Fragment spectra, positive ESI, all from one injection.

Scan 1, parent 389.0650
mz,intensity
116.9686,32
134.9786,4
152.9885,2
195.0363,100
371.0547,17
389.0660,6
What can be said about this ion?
Possibly a dimer of the ion at 195.0363. Losses from the precursor: H2O to 371.0547. No confident formula. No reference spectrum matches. RT 469 s.

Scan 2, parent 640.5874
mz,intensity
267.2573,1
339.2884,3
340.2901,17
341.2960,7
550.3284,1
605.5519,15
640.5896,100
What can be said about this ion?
The ion is C39H78NO5+. A better scan would help confirm this. RT 480 s.

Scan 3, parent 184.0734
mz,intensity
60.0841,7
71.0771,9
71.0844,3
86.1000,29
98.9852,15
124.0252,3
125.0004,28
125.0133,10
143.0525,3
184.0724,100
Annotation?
The ion is C5H15NO4P+. A better scan would help confirm this. RT 491 s.

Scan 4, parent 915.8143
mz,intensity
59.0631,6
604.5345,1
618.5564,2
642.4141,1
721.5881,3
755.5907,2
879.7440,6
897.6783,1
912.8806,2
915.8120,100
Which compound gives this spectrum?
Best ion formula, uncertain: C57H107N2O6+. Another ion of the same compound would help confirm this. RT 503 s.

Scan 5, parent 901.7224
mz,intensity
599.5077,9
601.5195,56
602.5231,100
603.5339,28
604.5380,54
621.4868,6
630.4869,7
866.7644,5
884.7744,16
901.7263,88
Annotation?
Best ion formula, uncertain: C57H98NaO6+. RT 505 s.

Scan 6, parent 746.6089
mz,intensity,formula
161.1327,3,C12H17+
184.0752,6,C12H10NO+
282.2818,4,
369.3503,25,C27H45+
430.3343,3,C27H44NO3+
434.3454,6,
462.3529,2,
490.3910,3,C30H52NO4+
711.5747,2,C49H75O3+ (loss of H2O + NH3)
746.6039,100,C49H80NO4+ precursor
Annotation?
Best ion formula, uncertain: C49H80NO4+. (p = 0.56). RT 512 s.

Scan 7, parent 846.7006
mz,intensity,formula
184.0726,31,C5H15NO4P+
547.4725,70,
548.4829,6,C31H67NO4P+
549.4873,100,C35H65O4+
573.4856,59,
575.5028,79,
590.4822,9,
601.5185,79,
661.6107,7,C43H81O4+
829.7250,19,
What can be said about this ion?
Best ion formula, uncertain: C48H97NO8P+. A better scan would help confirm this. (p = 0.51). RT 525 s.

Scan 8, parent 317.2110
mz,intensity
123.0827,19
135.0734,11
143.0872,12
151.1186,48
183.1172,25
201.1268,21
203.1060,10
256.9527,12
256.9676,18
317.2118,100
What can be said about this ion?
Best ion formula, uncertain: C20H29O3+. RT 526 s.

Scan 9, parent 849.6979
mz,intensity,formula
549.4891,19,
550.4912,27,
551.5063,22,C35H67O4+
552.5097,34,
575.5032,43,
576.5062,100,
577.5184,10,
578.5238,20,
604.5372,16,
849.6971,53,C53H94NaO6+ precursor
Best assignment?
Best ion formula, uncertain: C53H94NaO6+. This spectrum alone may not be enough to confirm it. (p = 0.51). RT 530 s.

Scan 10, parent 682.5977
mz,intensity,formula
282.2811,3,C18H36NO+
310.3078,4,
328.3249,3,
383.3173,36,C23H43O4+
409.3320,55,C25H45O4+
577.5194,59,C37H69O4+
646.6549,5,
664.6625,39,
672.6298,29,
682.5995,100,C41H80NO6+ precursor
Annotation?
Ion C41H80NO6+, likely [M+NH4]+ of C41H76O6; structure open. Likely class: Glycerolipids. A better scan would help confirm this. (p = 0.90). RT 532 s.

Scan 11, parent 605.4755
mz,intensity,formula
97.1051,1,
217.0176,3,
275.2106,3,
279.1140,1,
293.2123,20,C18H29O3+
311.2367,1,C22H31O+
411.0424,1,
411.0589,2,
603.5663,1,
605.4784,100,C37H65O6+ precursor
Which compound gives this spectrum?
Best ion formula, uncertain: C37H65O6+. A better scan would help confirm this. (p = 0.73). RT 539 s.

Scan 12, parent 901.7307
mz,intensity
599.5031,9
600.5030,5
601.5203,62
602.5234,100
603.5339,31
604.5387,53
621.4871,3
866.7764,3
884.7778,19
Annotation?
Best ion formula, uncertain: C57H98NaO6+. RT 545 s.

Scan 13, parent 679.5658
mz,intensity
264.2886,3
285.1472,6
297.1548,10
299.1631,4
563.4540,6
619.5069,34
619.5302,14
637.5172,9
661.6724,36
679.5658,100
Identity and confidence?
Likely inorganic or metal-containing ion. (p = 0.65). RT 547 s.

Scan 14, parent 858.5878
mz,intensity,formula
184.0725,17,C5H15NO4P+
195.0347,2,
561.4836,2,
599.5143,2,C36H72O4P+
702.4671,2,C37H69NO9P+
763.5083,2,C40H76O11P+ (loss of C6H9N)
770.5105,2,C45H73NO7P+ (loss of CH12O4)
824.5656,2,
840.5718,3,C46H83NO10P+ (loss of H2O)
858.5895,100,C46H85NO11P+ precursor
Annotation?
Ion C46H85NO11P+, likely [M+H]+ of C46H84NO11P; structure open. (p = 0.73). RT 550 s.
Chance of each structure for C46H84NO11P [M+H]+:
  CCCCCCCCCCCCCCCCCC(=O)OCC(COP(=O)([O-])OCC[N+](C)(C)C)OC(=O)CCCC=CCC1C2CC(OO2)C1C=CC(O)CCCCC (0.07)
  other (0.93)

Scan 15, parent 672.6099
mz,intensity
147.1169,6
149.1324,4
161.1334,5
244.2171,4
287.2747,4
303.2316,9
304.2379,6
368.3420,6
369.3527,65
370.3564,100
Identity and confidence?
Low-mass fragments fit 161.1334 C12H17+, 147.1169 C11H15+. No confident formula. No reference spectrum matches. RT 555 s.

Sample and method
Source given for the study: Homo sapiens/Rattus norvegicus
This injection: method: QTOF positive mode
Dataset: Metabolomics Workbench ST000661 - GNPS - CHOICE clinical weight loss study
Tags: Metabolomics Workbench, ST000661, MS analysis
